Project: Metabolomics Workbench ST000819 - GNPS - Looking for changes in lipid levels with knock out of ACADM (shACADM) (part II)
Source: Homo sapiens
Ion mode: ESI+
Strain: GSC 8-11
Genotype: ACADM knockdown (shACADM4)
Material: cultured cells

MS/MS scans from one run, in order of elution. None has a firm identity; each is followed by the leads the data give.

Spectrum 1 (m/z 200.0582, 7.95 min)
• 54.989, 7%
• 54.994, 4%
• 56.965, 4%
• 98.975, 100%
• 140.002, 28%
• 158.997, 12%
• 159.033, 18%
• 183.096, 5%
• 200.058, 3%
Likely calcium adduct ion: CaC7H14NO3+. (p = 0.58)

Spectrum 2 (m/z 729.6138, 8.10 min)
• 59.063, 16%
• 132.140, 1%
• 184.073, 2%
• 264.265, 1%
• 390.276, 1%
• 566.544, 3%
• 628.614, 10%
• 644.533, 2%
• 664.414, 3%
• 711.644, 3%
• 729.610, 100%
Ion formula C45H81N2O5+; adduct and structure open. This ion alone may not settle the call.

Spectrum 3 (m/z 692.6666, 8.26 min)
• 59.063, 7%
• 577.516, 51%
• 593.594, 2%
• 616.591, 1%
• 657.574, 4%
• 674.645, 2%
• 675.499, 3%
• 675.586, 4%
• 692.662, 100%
Likely inorganic or metal-containing ion. (p = 0.80)

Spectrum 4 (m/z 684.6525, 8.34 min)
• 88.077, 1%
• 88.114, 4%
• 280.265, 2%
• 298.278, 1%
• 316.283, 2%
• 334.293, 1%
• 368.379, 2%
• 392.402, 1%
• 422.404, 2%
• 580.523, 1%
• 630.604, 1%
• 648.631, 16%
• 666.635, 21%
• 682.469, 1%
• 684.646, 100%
A weak lead: Cer 42:0;O4, C42H85NO5, [M+H]+. (p = 0.56).
Peak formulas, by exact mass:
- 684.646 precursor
- 666.635 C42H84NO4+
- 648.631 C42H82NO3+
- 316.283 C18H38NO3+
- 280.265 C18H34NO+

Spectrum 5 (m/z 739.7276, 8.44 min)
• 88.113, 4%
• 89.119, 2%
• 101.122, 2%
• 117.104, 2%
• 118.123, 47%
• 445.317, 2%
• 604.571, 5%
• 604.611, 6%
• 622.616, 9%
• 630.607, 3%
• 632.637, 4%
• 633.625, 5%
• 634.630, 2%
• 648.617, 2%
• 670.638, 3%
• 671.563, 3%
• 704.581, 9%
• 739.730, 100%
By mass alone: 118.123 C6H16NO+, 88.113 C5H14N+. Tentative formulas, best first: C46H95N2O4+ (score 0.11, explains 35%).

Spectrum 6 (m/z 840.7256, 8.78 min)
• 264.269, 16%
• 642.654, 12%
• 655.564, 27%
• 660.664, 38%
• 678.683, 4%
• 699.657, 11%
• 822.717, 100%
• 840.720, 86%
Precursor loses H2O to 822.717, C6H12O6 to 660.664.

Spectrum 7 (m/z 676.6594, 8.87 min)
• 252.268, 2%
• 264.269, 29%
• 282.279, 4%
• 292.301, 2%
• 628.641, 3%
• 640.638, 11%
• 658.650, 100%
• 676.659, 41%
A weak lead: Cer 44:2;O2, C44H85NO3, [M+H]+. (p = 0.58).
Peak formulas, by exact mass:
- 676.659 precursor
- 658.650 C44H84NO2+
- 640.638 C44H82NO+
- 282.279 C18H36NO+
- 264.269 C18H34N+

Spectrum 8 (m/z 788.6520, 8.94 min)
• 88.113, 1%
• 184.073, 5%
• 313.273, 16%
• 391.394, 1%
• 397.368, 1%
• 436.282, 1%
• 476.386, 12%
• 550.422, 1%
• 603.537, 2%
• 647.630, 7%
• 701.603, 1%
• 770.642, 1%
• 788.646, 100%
Precursor loses C2H8NO4P to 647.630. By mass alone: 88.113 C5H14N+.

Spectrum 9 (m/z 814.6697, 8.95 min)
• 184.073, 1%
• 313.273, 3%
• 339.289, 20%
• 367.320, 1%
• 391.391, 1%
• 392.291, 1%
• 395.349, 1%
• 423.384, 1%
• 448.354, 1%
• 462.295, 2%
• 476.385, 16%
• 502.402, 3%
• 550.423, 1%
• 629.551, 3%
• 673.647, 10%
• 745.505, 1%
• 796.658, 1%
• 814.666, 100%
A weak lead: PE O-42:2, C47H92NO7P, [M+H]+. (p = 0.59).
Peak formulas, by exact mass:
- 814.666 precursor
- 796.658 C47H91NO6P+
- 673.647 C45H85O3+
- 502.402 C28H57NO4P+
- 476.385 C26H55NO4P+
- 462.295 C23H45NO6P+
- 448.354 C24H51NO4P+
- 423.384 C27H51O3+
- 367.320 C23H43O3+
- 339.289 C21H39O3+
- 313.273 C19H37O3+
- 184.073 C5H15NO4P+

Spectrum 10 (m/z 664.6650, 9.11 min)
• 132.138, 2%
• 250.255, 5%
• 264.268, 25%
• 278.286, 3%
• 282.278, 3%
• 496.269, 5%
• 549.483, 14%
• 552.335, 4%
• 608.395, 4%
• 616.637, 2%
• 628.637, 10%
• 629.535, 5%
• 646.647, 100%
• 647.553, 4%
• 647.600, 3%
Ion C43H86NO3+, likely [M+H]+ of C43H85NO3; structure open. A better scan would help confirm this. (p = 0.77).
Peak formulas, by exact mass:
- 646.647 C43H84NO2+
- 628.637 C43H82NO+
- 264.268 C18H34N+

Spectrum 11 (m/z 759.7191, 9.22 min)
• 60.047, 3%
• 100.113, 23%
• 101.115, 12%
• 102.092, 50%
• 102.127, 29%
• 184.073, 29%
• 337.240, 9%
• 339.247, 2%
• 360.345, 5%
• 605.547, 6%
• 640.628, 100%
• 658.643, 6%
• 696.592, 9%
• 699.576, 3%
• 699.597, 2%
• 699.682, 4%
By mass alone: 102.127 C6H16N+, 102.092 C5H12NO+, 100.113 C6H14N+. Tentative formulas, best first: C45H95N2O6+ (score 0.16, explains 72%).

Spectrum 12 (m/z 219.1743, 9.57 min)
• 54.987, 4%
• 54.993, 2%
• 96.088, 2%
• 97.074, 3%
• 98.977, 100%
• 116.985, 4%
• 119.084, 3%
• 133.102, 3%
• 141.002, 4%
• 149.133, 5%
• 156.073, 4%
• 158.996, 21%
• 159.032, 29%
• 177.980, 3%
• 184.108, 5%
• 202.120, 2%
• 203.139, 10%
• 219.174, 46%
Ion formula probably C15H23O+. This spectrum alone may not be enough to confirm it. Some main peaks are unassigned, so the spectrum may be mixed.

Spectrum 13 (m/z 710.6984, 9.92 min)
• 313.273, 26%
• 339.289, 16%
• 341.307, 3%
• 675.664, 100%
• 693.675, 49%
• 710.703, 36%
Precursor loses H2O + NH3 to 675.664. Tentative formulas, best first: C45H92NO4+ (score 0.61, explains 92%). Top candidate: [M+NH4]+ of C45H88O4. Under C45H92NO4+: assigned ions: 693.675 C45H89O4+, 675.664 C45H87O3+, 339.289 C21H39O3+, 313.273 C19H37O3+. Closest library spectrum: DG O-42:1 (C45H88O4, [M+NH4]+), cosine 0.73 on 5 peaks; too weak to name it.

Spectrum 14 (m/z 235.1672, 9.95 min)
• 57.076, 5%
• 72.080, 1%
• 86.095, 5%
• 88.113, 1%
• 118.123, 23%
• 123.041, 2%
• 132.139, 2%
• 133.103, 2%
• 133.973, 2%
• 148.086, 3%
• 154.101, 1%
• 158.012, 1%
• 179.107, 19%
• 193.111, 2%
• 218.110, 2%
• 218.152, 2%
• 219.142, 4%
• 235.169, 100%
By mass alone: 132.139 C7H18NO+.

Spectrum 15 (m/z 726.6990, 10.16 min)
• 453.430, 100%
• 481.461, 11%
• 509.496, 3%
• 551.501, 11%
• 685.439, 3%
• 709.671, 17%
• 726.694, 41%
Precursor loses NH3 to 709.671. Tentative formulas, best first: C45H92NO5+ (score 0.84, explains 66%). Top candidate: [M+NH4]+ of C45H88O5. Under C45H92NO5+: assigned ions: 709.671 C45H89O5+, 481.461 C31H61O3+, 453.430 C29H57O3+.

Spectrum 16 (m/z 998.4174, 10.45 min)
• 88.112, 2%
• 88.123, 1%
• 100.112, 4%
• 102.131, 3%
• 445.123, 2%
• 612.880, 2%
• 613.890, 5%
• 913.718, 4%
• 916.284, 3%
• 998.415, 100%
By mass alone: 100.112 C6H14N+, 88.112 C5H14N+.

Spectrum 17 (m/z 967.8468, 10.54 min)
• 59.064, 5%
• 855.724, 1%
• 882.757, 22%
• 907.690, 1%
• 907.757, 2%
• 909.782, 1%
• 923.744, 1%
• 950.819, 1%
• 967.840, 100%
Ion formula probably C61H111N2O6+. This ion alone may not settle the call. (p = 0.58).
Peak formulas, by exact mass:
- 967.840 precursor
- 882.757 C56H100NO6+

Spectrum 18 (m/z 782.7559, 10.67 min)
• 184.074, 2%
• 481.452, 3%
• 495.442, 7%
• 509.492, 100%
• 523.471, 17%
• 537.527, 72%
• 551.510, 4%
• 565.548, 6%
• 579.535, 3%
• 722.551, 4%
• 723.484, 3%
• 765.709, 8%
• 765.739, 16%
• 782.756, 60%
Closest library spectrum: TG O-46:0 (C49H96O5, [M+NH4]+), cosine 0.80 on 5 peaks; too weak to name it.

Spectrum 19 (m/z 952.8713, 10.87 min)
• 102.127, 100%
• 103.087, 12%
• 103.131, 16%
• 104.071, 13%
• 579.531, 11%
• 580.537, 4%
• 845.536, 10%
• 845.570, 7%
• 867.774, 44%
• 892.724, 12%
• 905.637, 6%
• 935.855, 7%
By mass alone: 104.071 C4H10NO2+, 103.087 C4H11N2O+, 102.127 C6H16N+.

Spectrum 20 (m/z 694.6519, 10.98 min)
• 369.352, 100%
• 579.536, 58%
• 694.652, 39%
Ion formula probably C47H84NO2+. Likely class: Steroids and steroid derivatives. (p = 0.78).
Peak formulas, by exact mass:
- 694.652 precursor
- 579.536 C40H69NO+•
- 369.352 C27H45+

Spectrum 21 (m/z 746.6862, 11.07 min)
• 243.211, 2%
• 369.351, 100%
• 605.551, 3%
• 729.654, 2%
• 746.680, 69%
Probably CE 24:4, C51H84O2, as [M+NH4]+. (p = 0.74).
Peak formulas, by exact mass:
- 746.680 precursor
- 369.351 C27H45+

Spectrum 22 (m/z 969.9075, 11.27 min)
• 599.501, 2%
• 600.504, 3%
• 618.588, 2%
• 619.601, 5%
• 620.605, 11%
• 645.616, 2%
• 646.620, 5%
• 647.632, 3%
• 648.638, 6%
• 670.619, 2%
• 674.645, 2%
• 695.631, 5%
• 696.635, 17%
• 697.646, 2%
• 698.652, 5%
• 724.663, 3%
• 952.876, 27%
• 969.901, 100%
Ion formula probably C63H118NO5+.

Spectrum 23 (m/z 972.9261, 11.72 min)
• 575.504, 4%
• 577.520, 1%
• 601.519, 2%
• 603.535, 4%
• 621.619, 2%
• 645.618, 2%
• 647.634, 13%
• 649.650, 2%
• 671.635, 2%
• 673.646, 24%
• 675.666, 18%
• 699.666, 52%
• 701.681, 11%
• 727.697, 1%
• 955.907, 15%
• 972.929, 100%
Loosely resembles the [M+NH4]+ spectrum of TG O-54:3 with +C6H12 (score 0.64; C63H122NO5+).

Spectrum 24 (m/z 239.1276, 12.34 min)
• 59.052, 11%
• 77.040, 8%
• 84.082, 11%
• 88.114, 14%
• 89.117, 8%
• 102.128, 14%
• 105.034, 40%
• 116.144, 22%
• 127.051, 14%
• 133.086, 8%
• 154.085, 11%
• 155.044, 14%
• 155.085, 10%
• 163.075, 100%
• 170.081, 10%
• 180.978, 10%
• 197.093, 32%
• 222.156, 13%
By mass alone: 102.128 C6H16N+, 84.082 C5H10N+.

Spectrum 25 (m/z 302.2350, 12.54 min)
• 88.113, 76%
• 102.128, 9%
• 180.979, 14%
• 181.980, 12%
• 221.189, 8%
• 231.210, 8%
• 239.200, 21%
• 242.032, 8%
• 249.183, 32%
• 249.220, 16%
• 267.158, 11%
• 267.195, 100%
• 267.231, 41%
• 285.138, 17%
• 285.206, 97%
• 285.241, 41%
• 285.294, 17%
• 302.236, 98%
By mass alone: 102.128 C6H16N+.
